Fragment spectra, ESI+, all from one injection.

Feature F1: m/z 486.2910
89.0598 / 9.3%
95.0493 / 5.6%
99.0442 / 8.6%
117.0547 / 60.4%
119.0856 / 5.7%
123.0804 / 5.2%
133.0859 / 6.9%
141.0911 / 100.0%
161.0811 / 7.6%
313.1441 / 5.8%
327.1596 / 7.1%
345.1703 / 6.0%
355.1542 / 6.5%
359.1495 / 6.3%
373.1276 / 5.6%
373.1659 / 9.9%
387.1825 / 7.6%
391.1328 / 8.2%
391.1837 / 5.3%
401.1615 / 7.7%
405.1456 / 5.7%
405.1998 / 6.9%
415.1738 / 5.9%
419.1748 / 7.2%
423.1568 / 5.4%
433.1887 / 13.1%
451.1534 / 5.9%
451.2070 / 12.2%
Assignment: Ion formula probably C21H44NO11+. Confidence 0.56. It comes off at 365 s.
Assigned peaks: 161.0811 C7H13O4+ | 141.0911 C8H13O2+ | 133.0859 C6H13O3+ | 123.0804 C8H11O+ | 119.0856 C9H11+ | 117.0547 C5H9O3+ | 99.0442 C5H7O2+ | 95.0493 C6H7O+ | 89.0598 C4H9O2+

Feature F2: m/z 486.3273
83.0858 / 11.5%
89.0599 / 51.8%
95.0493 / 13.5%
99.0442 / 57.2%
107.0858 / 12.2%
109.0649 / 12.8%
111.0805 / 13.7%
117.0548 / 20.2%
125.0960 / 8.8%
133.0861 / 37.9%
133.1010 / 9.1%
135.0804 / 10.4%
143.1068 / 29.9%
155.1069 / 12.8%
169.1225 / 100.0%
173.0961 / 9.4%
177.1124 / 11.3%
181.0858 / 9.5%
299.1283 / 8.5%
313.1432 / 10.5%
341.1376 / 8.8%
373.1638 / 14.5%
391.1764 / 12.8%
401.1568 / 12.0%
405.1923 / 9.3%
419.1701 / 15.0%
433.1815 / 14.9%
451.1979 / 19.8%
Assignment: Likely formula C22H44O10 ([M+NH4]+, ion C22H48NO10+). Confidence 0.89. It comes off at 422 s.
Assigned peaks: 181.0858 C10H13O3+ | 177.1124 C8H17O4+ | 173.0961 C12H13O+ | 169.1225 C10H17O2+ | 155.1069 C9H15O2+ | 143.1068 C8H15O2+ | 135.0804 C9H11O+ | 133.1010 C10H13+ | 133.0861 C6H13O3+ | 125.0960 C8H13O+ | 117.0548 C5H9O3+ | 111.0805 C7H11O+ | 109.0649 C7H9O+ | 107.0858 C8H11+ | 99.0442 C5H7O2+ | 95.0493 C6H7O+ | 89.0599 C4H9O2+ | 83.0858 C6H11+

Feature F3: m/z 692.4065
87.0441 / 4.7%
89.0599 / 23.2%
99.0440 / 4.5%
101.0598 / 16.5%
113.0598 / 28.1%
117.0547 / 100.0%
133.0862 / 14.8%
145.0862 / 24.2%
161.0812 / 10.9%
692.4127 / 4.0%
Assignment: Ranked ion formulas (unconfirmed): C30H62NO16+, score 0.88. Top candidate: [M+NH4]+ of C30H58O16. If C30H62NO16+: main product ions: 161.0812 C7H13O4+, 145.0862 C7H13O3+, 133.0862 C6H13O3+, 117.0547 C5H9O3+, 113.0598 C6H9O2+, 101.0598 C5H9O2+, 99.0440 C5H7O2+, 89.0599 C4H9O2+, 87.0441 C4H7O2+. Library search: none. It comes off at 395 s.

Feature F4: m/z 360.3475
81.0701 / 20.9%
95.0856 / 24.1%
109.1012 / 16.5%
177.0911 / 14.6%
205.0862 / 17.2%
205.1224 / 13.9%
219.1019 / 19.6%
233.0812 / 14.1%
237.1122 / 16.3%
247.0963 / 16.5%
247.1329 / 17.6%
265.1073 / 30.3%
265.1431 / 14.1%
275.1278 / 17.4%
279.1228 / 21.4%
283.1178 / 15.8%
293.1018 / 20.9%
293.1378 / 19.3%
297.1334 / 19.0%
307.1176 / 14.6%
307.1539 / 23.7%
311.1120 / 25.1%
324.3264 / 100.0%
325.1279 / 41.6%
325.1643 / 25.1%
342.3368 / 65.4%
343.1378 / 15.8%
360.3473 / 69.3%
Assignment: Likely formula C21H45NO3 ([M+H]+, ion C21H46NO3+). Much of the strong signal is not assigned to this ion. It comes off at 365 s.

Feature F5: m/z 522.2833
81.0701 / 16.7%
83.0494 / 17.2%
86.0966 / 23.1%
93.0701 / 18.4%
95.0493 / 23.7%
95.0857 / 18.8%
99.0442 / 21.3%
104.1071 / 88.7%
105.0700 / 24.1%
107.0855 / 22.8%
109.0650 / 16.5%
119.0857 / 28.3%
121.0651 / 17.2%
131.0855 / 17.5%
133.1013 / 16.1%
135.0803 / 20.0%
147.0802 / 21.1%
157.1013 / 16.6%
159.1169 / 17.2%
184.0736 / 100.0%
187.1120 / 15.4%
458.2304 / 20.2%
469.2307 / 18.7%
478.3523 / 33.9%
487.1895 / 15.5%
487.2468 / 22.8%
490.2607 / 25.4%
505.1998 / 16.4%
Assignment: Precursor loses H2O + NH3 to 487.2468. Fragments with one fitting formula: 159.1169 C12H15+, 157.1013 C12H13+, 147.0802 C10H11O+, 135.0803 C9H11O+, 133.1013 C10H13+, 131.0855 C10H11+, 121.0651 C8H9O+, 119.0857 C9H11+, 109.0650 C7H9O+, 107.0855 C8H11+, 105.0700 C8H9+, 104.1071 C5H14NO+, 99.0442 C5H7O2+, 95.0857 C7H11+, 95.0493 C6H7O+, 93.0701 C7H9+, 86.0966 C5H12N+, 83.0494 C5H7O+, 81.0701 C6H9+. No confident formula. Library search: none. It comes off at 417 s.

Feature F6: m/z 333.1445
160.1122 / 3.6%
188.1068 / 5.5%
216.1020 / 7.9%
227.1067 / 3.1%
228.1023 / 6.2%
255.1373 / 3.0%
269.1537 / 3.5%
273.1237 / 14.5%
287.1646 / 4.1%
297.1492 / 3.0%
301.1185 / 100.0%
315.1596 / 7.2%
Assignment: Likely formula C17H20N2O5 ([M+H]+, ion C17H21N2O5+). Confidence 0.84. It comes off at 377 s.
Assigned peaks: 301.1185 C16H17N2O4+ (loss of CH4O) | 273.1237 C15H17N2O3+ (loss of C2H4O2) | 228.1023 C14H14NO2+ (loss of C3H7NO3) | 216.1020 C13H14NO2+ (loss of C4H7NO3) | 188.1068 C12H14NO+ (loss of C5H7NO4)

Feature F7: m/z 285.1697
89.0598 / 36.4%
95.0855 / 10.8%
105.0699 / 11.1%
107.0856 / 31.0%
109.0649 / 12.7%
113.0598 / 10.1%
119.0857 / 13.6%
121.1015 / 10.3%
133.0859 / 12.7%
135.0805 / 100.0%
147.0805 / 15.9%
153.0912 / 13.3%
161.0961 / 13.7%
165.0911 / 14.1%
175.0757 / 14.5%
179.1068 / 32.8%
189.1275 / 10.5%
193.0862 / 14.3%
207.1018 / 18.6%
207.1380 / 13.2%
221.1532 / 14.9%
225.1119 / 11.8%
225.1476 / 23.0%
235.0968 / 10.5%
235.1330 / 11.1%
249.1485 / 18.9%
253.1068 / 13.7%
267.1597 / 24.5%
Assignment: Likely formula C15H24O5 ([M+H]+, ion C15H25O5+). Confidence 0.88. It comes off at 417 s.
Assigned peaks: 267.1597 C15H23O4+ (loss of H2O) | 249.1485 C15H21O3+ (loss of 2 H2O) | 235.1330 C14H19O3+ (loss of CH6O2) | 225.1119 C12H17O4+ (loss of C3H8O) | 221.1532 C14H21O2+ (loss of CH2O2 + H2O) | 207.1380 C13H19O2+ (loss of C2H6O3) | 207.1018 C12H15O3+ (loss of C3H10O2) | 189.1275 C13H17O+ (loss of C2H8O4) | 179.1068 C11H15O2+ (loss of C4H10O3) | 165.0911 C10H13O2+ (loss of C5H12O3) | 153.0912 C9H13O2+ (loss of C6H12O3) | 147.0805 C10H11O+ (loss of C5H14O4) | 135.0805 C9H11O+ (loss of C6H14O4) | 133.0859 C6H13O3+ (loss of C9H12O2) | 121.1015 C9H13+ (loss of C6H12O5) | 119.0857 C9H11+ (loss of C6H14O5) | 113.0598 C6H9O2+ (loss of C9H16O3) | 109.0649 C7H9O+ (loss of C8H16O4) | 107.0856 C8H11+ (loss of C7H14O5) | 105.0699 C8H9+ (loss of C7H16O5) | 95.0855 C7H11+ (loss of C8H14O5) | 89.0598 C4H9O2+ (loss of C11H16O3)
Ranked candidates for C15H24O5 [M+H]+: 2-[2-[2-[2-(4-methylphenoxy)ethoxy]ethoxy]ethoxy]ethanol, Cc1ccc(OCCOCCOCCOCCO)cc1: 0.07 | 2-[2-[2-[2-(3-methylphenoxy)ethoxy]ethoxy]ethoxy]ethanol, Cc1cccc(OCCOCCOCCOCCO)c1: 0.03 | not listed: 0.90

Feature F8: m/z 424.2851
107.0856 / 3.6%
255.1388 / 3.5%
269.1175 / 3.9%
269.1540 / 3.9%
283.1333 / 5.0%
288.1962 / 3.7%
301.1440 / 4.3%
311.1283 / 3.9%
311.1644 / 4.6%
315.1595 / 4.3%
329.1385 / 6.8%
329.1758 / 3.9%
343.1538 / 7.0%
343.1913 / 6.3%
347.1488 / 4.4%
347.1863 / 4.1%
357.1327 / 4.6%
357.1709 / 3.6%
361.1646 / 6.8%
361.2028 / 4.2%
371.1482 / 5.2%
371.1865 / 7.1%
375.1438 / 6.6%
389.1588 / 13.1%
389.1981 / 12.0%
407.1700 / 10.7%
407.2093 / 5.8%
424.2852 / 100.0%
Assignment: Fragments with one fitting formula: 107.0856 C8H11+. No confident formula. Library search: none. It comes off at 416 s.

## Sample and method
Source given for the study: Ocean Environmental Samples
Acquired on: Q Exactive
Method: Q Exactive
Dataset: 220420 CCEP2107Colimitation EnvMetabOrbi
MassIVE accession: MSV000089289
